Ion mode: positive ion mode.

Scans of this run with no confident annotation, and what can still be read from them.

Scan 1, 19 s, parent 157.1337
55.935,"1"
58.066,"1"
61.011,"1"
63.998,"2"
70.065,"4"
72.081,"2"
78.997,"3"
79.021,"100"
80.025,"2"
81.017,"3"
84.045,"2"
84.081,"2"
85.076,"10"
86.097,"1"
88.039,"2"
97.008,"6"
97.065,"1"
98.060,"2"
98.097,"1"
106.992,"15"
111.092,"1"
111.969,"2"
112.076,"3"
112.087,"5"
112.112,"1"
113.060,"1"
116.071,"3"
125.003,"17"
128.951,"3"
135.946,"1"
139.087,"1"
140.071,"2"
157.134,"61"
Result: Tentative composition C8H17N2O+. Possibly formed in the source. Much of the strong signal is not assigned to this ion.

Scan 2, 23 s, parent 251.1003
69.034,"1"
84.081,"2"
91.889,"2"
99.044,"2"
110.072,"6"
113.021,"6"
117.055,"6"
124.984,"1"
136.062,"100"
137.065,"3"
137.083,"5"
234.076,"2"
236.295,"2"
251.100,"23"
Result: The ion is C10H16N2NaO4+. This ion alone may not settle the call.

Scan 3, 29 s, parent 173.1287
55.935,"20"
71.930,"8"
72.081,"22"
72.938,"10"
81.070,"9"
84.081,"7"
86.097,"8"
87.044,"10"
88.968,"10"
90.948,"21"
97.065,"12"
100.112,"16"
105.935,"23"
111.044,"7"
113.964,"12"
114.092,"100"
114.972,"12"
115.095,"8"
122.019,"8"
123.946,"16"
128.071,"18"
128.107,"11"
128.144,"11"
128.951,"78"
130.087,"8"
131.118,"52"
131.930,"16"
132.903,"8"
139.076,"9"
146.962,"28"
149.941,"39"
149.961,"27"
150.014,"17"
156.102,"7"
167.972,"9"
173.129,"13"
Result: Precursor loses C2H2O to 131.118, CH3NO to 128.107, C2H7N to 128.071. [M+H]+ of C8H16N2O2; best candidate, uncertain: N-(4-acetamidobutyl)acetamide, CC(=O)NCCCCNC(C)=O. Much of the strong signal is not assigned to this ion.

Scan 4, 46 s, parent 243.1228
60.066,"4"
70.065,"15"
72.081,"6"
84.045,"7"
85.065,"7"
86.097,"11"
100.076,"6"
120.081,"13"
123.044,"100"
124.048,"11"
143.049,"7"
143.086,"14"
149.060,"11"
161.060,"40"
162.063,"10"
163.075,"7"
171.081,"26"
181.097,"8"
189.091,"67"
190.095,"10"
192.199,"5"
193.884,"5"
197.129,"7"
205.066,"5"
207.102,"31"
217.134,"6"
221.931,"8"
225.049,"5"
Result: Precursor loses 2 H2O to 207.102, 3 H2O to 189.091. By mass alone: 123.044 C7H7O2+, 120.081 C8H10N+, 100.076 C5H10NO+, 86.097 C5H12N+, 85.065 C5H9O+, 84.045 C4H6NO+, 72.081 C4H10N+, 70.065 C4H8N+. Possible markers: 70.065 (proline immonium). No formula scored well. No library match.

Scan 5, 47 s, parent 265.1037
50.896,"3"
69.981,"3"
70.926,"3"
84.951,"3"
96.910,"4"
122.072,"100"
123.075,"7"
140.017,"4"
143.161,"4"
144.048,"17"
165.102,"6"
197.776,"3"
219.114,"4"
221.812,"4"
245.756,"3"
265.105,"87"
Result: Tentative composition C12H18NaO5+. This ion alone may not settle the call.

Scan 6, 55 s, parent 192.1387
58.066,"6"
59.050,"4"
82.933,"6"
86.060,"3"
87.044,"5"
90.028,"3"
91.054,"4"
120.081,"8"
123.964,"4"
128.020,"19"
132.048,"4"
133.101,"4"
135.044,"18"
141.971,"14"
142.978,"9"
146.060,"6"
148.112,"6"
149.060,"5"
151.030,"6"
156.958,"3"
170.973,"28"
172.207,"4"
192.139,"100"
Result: Tentative composition C12H18NO+. This scan alone may not settle the call.

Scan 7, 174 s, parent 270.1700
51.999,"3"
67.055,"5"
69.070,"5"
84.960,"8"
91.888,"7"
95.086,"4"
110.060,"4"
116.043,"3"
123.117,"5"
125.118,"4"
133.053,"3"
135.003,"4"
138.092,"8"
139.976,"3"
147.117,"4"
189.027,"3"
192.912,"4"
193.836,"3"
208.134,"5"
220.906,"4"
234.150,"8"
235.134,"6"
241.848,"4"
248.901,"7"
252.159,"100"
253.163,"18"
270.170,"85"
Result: Precursor loses H2O to 252.159. C14H24NO4+; most likely C14H23NO4 as [M+H]+. No structure assigned.
Candidates for C14H23NO4 [M+H]+, with the chance of each: O=C(O)CCCCCCCC(=O)C=CC=NCCO, p=0.27; CCCCCCCC(=O)C1=C(O)C(CCO)NC1=O, p=0.05; not listed, p=0.68

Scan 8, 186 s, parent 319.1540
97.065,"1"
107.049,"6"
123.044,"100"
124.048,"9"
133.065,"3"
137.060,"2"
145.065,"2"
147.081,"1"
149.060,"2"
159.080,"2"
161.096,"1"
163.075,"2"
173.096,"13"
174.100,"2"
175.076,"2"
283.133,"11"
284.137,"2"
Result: Precursor loses 2 H2O to 283.133, C6H10O4 to 173.096. Tentatively 4-Hydroxyenterodiol, OCC(Cc1cccc(O)c1)C(CO)Cc1ccc(O)c(O)c1 or a related isomer (C18H22O5, [M+H]+). Likely class: Dibenzylbutane lignans.
